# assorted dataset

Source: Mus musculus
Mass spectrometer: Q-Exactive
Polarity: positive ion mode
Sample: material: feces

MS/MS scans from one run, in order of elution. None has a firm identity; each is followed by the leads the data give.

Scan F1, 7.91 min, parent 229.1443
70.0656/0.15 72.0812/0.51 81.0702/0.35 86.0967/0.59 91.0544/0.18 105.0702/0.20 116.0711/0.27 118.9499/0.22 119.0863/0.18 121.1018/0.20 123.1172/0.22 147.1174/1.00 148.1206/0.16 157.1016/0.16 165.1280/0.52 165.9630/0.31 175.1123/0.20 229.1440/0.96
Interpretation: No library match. No confident formula. Precursor loses 3 H2O to 175.1123, CH2O2 + H2O to 165.1280. Small ions: 165.1280 C11H17O+, 123.1172 C9H15+, 86.0967 C5H12N+, 81.0702 C6H9+, 72.0812 C4H10N+, 70.0656 C4H8N+. Often a marker: 86.0967 (leucine or isoleucine immonium), 70.0656 (proline immonium); isomers are possible.

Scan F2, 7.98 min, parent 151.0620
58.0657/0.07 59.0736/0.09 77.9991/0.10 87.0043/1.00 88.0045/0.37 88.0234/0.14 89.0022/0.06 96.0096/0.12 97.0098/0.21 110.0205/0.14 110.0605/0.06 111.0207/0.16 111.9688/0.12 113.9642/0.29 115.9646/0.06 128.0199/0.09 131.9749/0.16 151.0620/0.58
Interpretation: Best ion formula, uncertain: C5H12NO2S+. The selected precursor is its M+1 isotope peak.

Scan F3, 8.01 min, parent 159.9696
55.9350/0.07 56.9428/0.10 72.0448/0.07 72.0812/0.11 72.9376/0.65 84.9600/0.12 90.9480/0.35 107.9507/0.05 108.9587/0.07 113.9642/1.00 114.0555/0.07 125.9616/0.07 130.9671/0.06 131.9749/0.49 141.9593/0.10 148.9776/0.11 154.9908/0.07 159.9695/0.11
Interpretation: Reads as inorganic or metal-containing ion.

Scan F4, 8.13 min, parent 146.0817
64.9278/0.18 72.0812/0.72 [C4H10N+ (loss of C2H2O3)] 84.0447/0.41 [C4H6NO+ (loss of C2H6O2)] 84.0811/0.32 [C5H10N+ (loss of CH2O3)] 86.0603/0.14 [C4H8NO+ (loss of C2H4O2)] 86.0967/0.12 100.0760/0.18 [C5H10NO+ (loss of CH2O2)] 100.1124/0.22 102.0553/0.13 [C4H8NO2+ (loss of C2H4O)] 112.1125/0.16 118.0656/0.20 122.0198/0.10 123.9650/1.00 128.0712/0.09 [C6H10NO2+ (loss of H2O)] 129.1393/0.12 130.0506/0.17 [C5H8NO3+ (loss of CH4)] 130.0870/0.12 146.0818/0.10 [C6H12NO3+ (precursor)]
Interpretation: C6H12NO3+; most likely C6H11NO3 as [M+H]+. No structure assigned.

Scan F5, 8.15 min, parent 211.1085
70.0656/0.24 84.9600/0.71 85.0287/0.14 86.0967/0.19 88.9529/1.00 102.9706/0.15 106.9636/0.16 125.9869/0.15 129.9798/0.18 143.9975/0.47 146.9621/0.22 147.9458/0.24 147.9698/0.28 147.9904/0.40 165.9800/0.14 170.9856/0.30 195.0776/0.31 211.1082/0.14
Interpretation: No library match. No confident formula. Small ions: 86.0967 C5H12N+, 85.0287 C4H5O2+, 70.0656 C4H8N+. Often a marker: 86.0967 (leucine or isoleucine immonium), 70.0656 (proline immonium); isomers are possible.

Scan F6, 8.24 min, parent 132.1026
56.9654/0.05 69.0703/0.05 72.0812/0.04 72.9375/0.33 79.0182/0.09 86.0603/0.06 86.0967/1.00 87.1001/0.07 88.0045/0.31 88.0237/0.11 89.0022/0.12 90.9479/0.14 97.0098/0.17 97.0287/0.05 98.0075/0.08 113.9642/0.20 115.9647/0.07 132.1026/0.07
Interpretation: C6H14NO2+; most likely C6H13NO2 as [M+H]+. No structure assigned. Some main peaks are unassigned, so the spectrum may be mixed.

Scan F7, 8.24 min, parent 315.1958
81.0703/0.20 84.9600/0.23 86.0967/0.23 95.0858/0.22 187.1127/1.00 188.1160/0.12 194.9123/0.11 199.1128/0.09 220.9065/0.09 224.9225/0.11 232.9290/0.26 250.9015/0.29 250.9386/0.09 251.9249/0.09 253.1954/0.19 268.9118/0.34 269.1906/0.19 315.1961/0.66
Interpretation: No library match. No confident formula. Precursor loses CH2O2 to 269.1906. Small ions: 95.0858 C7H11+, 86.0967 C5H12N+, 81.0703 C6H9+. Often a marker: 86.0967 (leucine or isoleucine immonium); isomers are possible.

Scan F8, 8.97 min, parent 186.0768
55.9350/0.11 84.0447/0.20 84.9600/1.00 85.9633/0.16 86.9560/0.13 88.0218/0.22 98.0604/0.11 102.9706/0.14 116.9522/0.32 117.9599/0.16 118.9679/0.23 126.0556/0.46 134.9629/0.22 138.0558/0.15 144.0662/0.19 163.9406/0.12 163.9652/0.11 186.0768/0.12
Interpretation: Ion formula C8H12NO4+; adduct and structure open. This ion alone may not settle the call. Some main peaks are unassigned, so the spectrum may be mixed.
